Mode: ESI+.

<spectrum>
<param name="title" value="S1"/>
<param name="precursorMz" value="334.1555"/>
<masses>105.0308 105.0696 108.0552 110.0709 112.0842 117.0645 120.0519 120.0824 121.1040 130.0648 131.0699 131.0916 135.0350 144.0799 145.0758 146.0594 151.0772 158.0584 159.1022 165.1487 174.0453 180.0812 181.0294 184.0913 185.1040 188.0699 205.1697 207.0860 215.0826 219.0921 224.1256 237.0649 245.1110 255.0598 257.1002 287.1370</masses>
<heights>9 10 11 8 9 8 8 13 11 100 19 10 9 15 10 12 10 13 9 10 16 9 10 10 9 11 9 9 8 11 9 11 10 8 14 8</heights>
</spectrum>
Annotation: Tentative composition C20H20N3O2+. RT 4.1 min.
Assigned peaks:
105.0696 C8H9+
108.0552 C5H6N3+
110.0709 C5H8N3+
130.0648 C9H8N+
145.0758 C9H9N2+
146.0594 C9H8NO+
180.0812 C13H10N+
188.0699 C11H10NO2+
215.0826 C12H11N2O2+
219.0921 C15H11N2+

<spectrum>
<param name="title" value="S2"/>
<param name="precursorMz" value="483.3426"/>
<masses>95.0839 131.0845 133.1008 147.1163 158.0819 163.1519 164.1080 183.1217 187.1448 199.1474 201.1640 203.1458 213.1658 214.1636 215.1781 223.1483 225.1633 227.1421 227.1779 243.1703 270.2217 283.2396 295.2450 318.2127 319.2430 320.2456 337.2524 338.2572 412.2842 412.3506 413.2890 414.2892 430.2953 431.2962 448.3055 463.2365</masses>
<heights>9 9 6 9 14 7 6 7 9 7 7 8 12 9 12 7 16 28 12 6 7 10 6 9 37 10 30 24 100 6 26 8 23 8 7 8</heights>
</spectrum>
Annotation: Likely glycocholic acid, CC(CCC(=O)NCC(=O)O)C1CCC2C3C(O)CC4CC(O)CCC4(C)C3CC(O)C12C or a close isomer (C26H43NO6, [M+NH4]+). Likely class: Steroids and steroid derivatives. RT 4.9 min.
Ranked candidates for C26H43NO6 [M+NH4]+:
glycocholic acid, CC(CCC(=O)NCC(=O)O)C1CCC2C3C(O)CC4CC(O)CCC4(C)C3CC(O)C12C, p=11%
CC(CCC(=O)NCC(=O)O)C1CCC2C3CC(O)C4CC(O)CCC4(C)C3CC(O)C12C, p=10%
CC(CCC(=O)NCC(=O)O)C1CCC2C3CC(O)C4C(O)CCCC4(C)C3CC(O)C12C, p=9%
glycohyocholic acid, CC(CCC(=O)NCC(=O)O)C1CCC2C3C(O)C(O)C4CC(O)CCC4(C)C3CCC12C, p=5%
CC(CCC(=O)NCOC=O)C1CCC2C3C(O)CC4CC(O)CCC4(C)C3CC(O)C12C, p=4%
other, p=61%
Assigned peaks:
133.1008 C10H13+
147.1163 C11H15+
158.0819 C7H12NO3+
164.1080 C10H14NO+
187.1448 C9H19N2O2+
201.1640 C15H21+
223.1483 C17H19+
225.1633 C17H21+
243.1703 C12H23N2O3+
283.2396 C16H31N2O2+
319.2430 C24H31+
337.2524 C24H33O+
338.2572 C19H34N2O3+•
412.2842 C26H38NO3+
430.2953 C26H40NO4+
448.3055 C26H42NO5+

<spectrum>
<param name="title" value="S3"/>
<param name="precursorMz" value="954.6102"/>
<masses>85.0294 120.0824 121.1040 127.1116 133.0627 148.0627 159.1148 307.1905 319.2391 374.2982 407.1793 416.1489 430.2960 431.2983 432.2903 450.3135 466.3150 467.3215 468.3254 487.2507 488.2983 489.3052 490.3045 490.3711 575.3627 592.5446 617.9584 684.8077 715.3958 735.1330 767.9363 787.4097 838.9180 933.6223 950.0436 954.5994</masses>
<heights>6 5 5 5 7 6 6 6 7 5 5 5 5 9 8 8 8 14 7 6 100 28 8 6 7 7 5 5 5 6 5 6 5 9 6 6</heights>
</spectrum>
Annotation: The ion is C52H86N2NaO12+. What was isolated is the M+1 isotope of that ion. RT 5.0 min.

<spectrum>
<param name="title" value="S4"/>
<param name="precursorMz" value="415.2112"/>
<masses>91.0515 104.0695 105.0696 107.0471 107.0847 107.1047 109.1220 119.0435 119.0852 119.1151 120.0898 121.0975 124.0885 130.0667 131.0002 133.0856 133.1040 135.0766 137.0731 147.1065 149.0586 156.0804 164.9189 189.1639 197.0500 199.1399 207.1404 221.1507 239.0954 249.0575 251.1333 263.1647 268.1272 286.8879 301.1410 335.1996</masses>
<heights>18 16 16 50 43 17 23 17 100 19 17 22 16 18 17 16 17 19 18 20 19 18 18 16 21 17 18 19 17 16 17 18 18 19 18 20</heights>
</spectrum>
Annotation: Tentative composition C24H31O6+. This ion alone may not settle the call. Much of the strong signal is not assigned to this ion. RT 5.6 min.

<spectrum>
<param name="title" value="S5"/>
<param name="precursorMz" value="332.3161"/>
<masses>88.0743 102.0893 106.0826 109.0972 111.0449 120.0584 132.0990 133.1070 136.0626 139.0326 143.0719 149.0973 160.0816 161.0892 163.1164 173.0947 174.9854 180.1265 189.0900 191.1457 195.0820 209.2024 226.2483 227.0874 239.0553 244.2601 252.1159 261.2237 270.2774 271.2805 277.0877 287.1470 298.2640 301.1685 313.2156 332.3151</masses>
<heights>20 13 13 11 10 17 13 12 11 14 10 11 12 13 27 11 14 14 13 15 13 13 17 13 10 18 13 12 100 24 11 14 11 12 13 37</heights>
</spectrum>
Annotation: The ion is C19H42NO3+. A better scan would help confirm this. Much of the strong signal is not assigned to this ion. RT 5.9 min.

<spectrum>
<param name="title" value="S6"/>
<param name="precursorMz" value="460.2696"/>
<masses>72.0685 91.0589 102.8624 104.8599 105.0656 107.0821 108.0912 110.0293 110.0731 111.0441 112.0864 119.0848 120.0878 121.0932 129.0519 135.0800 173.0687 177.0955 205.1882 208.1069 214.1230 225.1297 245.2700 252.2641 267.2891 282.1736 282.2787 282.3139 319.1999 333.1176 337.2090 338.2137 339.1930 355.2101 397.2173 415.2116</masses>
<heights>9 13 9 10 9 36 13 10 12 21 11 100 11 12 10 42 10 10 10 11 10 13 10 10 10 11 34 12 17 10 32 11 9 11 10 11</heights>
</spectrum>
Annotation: Tentative composition C26H38NO6+. RT 6.0 min.

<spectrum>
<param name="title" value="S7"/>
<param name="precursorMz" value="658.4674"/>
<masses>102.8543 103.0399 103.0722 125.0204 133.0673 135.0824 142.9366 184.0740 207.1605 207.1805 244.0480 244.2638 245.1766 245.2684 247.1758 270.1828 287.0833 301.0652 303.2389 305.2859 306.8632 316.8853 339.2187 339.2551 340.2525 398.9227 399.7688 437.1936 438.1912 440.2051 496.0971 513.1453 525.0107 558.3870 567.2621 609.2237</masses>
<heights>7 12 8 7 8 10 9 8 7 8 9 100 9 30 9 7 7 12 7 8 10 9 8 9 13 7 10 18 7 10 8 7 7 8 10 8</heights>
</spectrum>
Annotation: Fragments with one fitting formula: 103.0399 C4H7O3+. Formula: undetermined. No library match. RT 6.1 min.

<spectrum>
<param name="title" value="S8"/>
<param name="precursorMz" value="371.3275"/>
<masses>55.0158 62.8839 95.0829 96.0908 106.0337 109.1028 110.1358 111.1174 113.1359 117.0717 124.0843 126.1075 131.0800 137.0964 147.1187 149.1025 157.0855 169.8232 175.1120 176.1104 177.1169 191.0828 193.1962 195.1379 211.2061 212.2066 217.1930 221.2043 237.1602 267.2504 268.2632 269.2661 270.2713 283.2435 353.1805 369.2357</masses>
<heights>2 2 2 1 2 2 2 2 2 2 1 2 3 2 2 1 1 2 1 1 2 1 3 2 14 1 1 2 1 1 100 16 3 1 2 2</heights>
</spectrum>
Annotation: The ion is C21H43N2O3+. A better scan would help confirm this. RT 6.1 min.
Assigned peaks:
211.2061 C14H27O+
268.2632 C17H34NO+

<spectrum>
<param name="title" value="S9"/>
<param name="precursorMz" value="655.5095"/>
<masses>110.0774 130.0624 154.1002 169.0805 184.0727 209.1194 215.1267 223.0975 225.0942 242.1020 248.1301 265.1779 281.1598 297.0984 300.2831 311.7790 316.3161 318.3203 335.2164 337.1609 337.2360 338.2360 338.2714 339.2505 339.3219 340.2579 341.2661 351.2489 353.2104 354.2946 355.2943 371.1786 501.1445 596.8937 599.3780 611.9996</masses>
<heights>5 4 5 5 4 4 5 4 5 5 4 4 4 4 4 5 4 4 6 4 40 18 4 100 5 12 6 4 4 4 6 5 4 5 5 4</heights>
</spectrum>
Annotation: Tentative composition C36H72NaO8+. A better scan would help confirm this. RT 6.3 min.
Assigned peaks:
215.1267 C9H20NaO4+
223.0975 C12H15O4+
337.2360 C18H34NaO4+
339.2505 C18H36NaO4+
341.2661 C18H38NaO4+

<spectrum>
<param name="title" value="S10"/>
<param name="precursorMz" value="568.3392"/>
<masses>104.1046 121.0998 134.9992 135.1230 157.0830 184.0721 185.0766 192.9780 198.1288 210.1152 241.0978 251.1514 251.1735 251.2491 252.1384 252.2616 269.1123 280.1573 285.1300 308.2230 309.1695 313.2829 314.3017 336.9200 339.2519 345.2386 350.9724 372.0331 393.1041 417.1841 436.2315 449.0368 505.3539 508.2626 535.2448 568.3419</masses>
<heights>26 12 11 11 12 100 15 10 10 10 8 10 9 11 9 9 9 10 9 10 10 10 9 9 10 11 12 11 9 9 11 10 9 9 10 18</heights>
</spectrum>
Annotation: The ion is C30H51NO7P+. A better scan would help confirm this. RT 6.6 min.

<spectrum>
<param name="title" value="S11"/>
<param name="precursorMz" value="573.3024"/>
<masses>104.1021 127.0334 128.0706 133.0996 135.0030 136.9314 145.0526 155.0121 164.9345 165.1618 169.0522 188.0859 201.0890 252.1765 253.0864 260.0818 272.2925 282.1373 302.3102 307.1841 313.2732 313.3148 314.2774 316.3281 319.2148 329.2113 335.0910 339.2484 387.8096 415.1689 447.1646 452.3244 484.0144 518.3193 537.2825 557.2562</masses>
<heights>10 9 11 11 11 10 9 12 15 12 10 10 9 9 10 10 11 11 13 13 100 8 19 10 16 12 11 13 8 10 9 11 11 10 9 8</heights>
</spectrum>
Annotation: Tentative composition C25H50O12P+. A better scan would help confirm this. RT 6.7 min.

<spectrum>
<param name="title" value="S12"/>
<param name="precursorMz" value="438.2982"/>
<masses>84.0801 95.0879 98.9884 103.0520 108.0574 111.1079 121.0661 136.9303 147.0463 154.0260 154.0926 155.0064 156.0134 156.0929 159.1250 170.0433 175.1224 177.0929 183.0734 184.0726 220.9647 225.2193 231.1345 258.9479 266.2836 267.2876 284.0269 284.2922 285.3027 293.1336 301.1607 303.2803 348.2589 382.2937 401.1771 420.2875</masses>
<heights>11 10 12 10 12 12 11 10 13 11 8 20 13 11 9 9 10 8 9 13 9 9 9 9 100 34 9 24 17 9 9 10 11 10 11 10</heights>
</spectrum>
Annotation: Tentatively the lipid LPE O-16:1 (C21H44NO6P, [M+H]+). RT 6.9 min.
Assigned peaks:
84.0801 C5H10N+
154.0260 C3H9NO4P+
156.0929 C12H12+•
266.2836 C18H36N+
420.2875 C21H43NO5P+

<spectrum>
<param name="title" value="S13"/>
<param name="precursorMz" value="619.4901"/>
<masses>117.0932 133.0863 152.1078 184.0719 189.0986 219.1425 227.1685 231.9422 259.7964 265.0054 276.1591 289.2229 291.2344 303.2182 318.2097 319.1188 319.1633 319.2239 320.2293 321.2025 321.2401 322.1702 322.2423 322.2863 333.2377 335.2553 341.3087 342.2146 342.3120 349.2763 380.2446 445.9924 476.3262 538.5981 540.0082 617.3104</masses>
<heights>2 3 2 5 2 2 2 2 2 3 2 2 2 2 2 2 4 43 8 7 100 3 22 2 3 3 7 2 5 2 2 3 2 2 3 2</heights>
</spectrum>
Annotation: Tentative composition C36H68NaO6+. A better scan would help confirm this. RT 7.3 min.
Assigned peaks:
319.2239 C18H32NaO3+
321.2401 C18H34NaO3+

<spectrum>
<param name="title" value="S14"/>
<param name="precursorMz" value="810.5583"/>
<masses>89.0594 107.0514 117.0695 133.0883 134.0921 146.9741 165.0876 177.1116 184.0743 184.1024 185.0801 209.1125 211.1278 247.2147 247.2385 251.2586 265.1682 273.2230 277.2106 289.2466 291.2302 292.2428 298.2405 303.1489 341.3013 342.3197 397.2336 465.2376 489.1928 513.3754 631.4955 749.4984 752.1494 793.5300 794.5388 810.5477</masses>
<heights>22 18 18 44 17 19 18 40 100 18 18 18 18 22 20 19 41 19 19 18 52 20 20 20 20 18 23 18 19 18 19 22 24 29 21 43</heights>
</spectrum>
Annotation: Fragments with one fitting formula: 117.0695 C9H9+, 89.0594 C4H9O2+. Possible markers: 89.0594 (polyethylene glycol unit). Formula: undetermined. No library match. RT 7.3 min.

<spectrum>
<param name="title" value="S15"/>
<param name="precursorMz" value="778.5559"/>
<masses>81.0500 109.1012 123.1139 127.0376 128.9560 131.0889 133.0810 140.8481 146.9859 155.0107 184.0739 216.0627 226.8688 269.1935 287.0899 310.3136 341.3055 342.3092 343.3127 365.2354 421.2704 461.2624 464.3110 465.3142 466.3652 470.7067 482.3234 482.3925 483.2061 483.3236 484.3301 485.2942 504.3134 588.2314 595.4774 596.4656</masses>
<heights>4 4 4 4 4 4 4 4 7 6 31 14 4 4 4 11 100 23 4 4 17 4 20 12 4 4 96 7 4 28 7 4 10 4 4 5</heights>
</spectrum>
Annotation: Tentative composition C41H81NO10P+. A better scan would help confirm this. RT 7.4 min.
Assigned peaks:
155.0107 C3H8O5P+
216.0627 C5H15NO6P+
341.3055 C21H41O3+
421.2704 C21H42O6P+
466.3652 C24H53NO5P+
482.3234 C23H49NO7P+
484.3301 C26H46NO7+

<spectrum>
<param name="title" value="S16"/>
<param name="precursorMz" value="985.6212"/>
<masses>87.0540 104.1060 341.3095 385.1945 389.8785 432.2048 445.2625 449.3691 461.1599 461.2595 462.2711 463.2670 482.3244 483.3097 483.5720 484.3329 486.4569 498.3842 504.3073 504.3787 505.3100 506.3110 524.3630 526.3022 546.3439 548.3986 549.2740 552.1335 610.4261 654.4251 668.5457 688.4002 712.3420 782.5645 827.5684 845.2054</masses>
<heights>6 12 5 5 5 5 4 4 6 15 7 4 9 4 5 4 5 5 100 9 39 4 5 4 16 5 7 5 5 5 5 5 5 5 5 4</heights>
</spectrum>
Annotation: Tentatively the lipid LPE 18:0 (C23H48NO7P, [2M+Na]+). This ion alone may not settle the call. RT 7.4 min.
Assigned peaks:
546.3439 C26H55NNaO5P2+
549.2740 C24H48NaO8P2+

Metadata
Study organism: Homo sapiens
Acquired on: maXis
Study design: Co-cultures of cystic fibrosis sputum samples with fermented food samples were grown in the WinCF system. Designs include fermented foods alone, sputum alone, sputum with food, and fermented foods at varying pH.
Sample: food sample: FF13; material: fermented food
Study: CF Sputum vs. Food
